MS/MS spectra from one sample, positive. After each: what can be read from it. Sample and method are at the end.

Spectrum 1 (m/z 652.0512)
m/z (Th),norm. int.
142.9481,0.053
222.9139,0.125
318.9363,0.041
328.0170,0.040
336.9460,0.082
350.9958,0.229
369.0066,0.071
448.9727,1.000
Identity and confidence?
Reads as inorganic or metal-containing ion. (p = 0.80). RT 2.5 min.

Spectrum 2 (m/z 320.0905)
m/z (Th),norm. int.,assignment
114.0547,0.388,C5H8NO2+
142.0497,0.690,C6H8NO3+ loss of C5H10N2O3S
144.0114,0.061,C5H6NO2S+ loss of C6H12N2O4
162.0217,0.560,C5H8NO3S+ loss of C6H10N2O3
174.0216,0.157,C6H8NO3S+ loss of C5H10N2O3
179.0482,0.791,C5H11N2O3S+ loss of C6H7NO3
191.0481,1.000,C6H11N2O3S+ loss of C5H7NO3
What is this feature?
Ion C11H18N3O6S+, likely [M+H]+ of C11H17N3O6S; structure open. Class: Carboxylic acids and derivatives. (p = 0.83). RT 2.6 min.
Ranked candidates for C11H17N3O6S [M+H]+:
- 0.19 NC(CSCN1C(=O)CCC1C(=O)O)C(=O)NCC(=O)O
- 0.81 none of these

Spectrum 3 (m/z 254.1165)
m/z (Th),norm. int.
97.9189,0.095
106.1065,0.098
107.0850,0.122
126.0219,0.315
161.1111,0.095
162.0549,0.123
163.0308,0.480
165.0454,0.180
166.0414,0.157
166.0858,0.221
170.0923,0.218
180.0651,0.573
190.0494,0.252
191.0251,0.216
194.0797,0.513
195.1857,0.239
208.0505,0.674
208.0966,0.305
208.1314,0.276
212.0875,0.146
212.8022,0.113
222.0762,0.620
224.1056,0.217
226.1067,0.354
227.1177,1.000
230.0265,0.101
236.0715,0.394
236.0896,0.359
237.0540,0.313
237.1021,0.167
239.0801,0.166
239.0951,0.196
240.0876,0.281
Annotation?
Losses from the precursor: CH2O to 224.1056. Fragments with one fitting formula: 107.0850 C8H11+. RT 2.8 min.

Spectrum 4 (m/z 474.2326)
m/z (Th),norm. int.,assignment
123.1167,0.316,C9H15+
159.0651,0.057,C7H11O4+
176.0916,0.051,C7H14NO4+
216.1228,0.991,C10H18NO4+
220.0812,0.054,C8H14NO6+
242.1385,0.042,C12H20NO4+
260.1126,1.000,C11H18NO6+
286.1281,0.042,C13H20NO6+ loss of C9H16O4
474.2332,0.557,C22H36NO10+ (precursor)
Which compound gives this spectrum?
Ion formula probably C22H36NO10+. (p = 0.50). RT 2.9 min.

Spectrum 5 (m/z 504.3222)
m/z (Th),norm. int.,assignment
103.0386,0.103,
133.0857,0.582,
177.1119,0.126,
319.1099,0.051,C17H20O4P+ loss of C12H27N
375.1716,1.000,C21H28O4P+ loss of C8H19N
431.2335,0.640,C25H36O4P+ loss of C4H11N
487.2964,0.155,C29H44O4P+ loss of NH3
Identity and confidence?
Ion formula probably C29H47NO4P+. (p = 0.59). RT 2.9 min.
Ranked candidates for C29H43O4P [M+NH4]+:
- 0.28 CC(C)(C)c1cc2c(c(C(C)(C)C)c1)OP(=O)(O)Oc1c(cc(C(C)(C)C)cc1C(C)(C)C)C2
- 0.72 none of these

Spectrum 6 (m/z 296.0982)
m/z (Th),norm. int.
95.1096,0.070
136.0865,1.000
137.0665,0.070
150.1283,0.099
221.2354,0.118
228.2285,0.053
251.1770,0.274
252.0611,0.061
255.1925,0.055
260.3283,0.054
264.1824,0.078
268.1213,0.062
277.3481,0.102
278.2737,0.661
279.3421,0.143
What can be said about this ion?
Fragments with one fitting formula: 136.0865 C7H10N3+. RT 3.0 min.

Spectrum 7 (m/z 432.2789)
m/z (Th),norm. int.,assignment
133.0856,1.000,C6H13O3+
177.1117,0.302,C8H17O4+
415.2530,0.117,C18H39O10+ loss of NH3
Which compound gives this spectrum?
[M+NH4]+ of C18H38O10; best candidate, uncertain: Nonaethylene glycol, OCCOCCOCCOCCOCCOCCOCCOCCOCCO. (p = 0.69). RT 3.1 min.
Ranked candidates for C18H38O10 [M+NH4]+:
- 0.69 Nonaethylene glycol, OCCOCCOCCOCCOCCOCCOCCOCCOCCO
- 0.31 none of these

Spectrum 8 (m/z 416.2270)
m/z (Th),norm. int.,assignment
123.1166,0.339,C9H15+
159.0650,0.041,C7H11O4+
162.0759,0.050,C6H12NO4+
176.0915,0.062,C7H14NO4+
202.1072,0.933,C9H16NO4+
216.1227,1.000,C10H18NO4+
228.1229,0.046,C11H18NO4+ loss of C9H16O4
242.1384,0.045,C12H20NO4+ loss of C8H14O4
416.2278,0.969,C20H34NO8+ (precursor)
What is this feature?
Ion formula probably C20H34NO8+. (p = 0.51). RT 3.2 min.

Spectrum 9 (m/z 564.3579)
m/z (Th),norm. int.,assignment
133.0858,1.000,C6H13O3+ (piece *CCOCCOCCO)
140.0681,0.077,
177.1118,0.161,C8H17O4+ (piece *CCOCCOCCOCCO)
200.9326,0.052,
Annotation?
Likely dodecaethylene glycol, OCCOCCOCCOCCOCCOCCOCCOCCOCCOCCOCCOCCO (C24H50O13, [M+NH4]+). Class: Organooxygen compounds. (p = 0.89). RT 3.2 min.
Ranked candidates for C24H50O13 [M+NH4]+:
- 0.89 dodecaethylene glycol, OCCOCCOCCOCCOCCOCCOCCOCCOCCOCCOCCOCCO
- 0.11 none of these

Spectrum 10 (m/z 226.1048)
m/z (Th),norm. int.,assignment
167.0313,1.000,C6H8NaO4+ loss of C3H9N
226.1044,0.109,C9H17NNaO4+ (precursor)
Which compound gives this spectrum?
Likely Acetylcarnitine, CC(=O)OC(CC(=O)O)C[N+](C)(C)C (C9H17NO4, [M+Na]+). (p = 0.77). RT 3.3 min.
Ranked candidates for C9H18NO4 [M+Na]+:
- 0.77 Acetylcarnitine, CC(=O)OC(CC(=O)O)C[N+](C)(C)C
- 0.23 none of these

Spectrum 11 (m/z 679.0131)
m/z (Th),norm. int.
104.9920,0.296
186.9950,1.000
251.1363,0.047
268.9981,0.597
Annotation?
Probably not a sample metabolite as such: salt cluster ion, C16H24O16Na9+. (p = 0.62). RT 3.3 min.

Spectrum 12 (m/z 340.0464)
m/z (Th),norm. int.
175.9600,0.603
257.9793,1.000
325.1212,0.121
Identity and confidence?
Reads as inorganic or metal-containing ion. (p = 0.65). RT 3.4 min.

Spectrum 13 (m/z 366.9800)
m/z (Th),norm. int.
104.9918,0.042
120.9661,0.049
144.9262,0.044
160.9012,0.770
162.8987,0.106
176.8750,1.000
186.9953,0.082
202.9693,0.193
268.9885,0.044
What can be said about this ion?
Reads as inorganic or metal-containing ion. (p = 0.65). RT 3.4 min.

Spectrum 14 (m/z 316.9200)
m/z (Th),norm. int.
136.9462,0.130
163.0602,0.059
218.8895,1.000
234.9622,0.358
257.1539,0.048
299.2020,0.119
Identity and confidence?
Reads as inorganic or metal-containing ion. (p = 0.65). RT 3.6 min.

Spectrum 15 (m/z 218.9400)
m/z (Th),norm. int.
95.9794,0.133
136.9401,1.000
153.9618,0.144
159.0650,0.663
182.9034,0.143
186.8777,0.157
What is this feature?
Reads as inorganic or metal-containing ion. (p = 0.65). RT 3.6 min.

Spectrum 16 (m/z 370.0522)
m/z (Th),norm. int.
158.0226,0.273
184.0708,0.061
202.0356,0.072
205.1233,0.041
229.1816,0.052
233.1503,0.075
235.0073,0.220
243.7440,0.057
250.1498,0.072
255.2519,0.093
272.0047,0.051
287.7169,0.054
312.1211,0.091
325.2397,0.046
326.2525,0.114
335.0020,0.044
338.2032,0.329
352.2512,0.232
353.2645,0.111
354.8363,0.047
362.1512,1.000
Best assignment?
Ion formula C10H14N5NaO7P+; adduct and structure open. This scan alone may not settle the call. Much of the strong signal is not assigned to this ion. RT 3.8 min.

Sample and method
Species: Papio anubis
MS platform: LTQ Orbitrap Velos (Thermo Scientific)
Preparation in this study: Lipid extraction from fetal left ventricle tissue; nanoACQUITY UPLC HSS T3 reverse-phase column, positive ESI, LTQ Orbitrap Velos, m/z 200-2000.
Run details: material: fetal cardiac tissue
Dataset: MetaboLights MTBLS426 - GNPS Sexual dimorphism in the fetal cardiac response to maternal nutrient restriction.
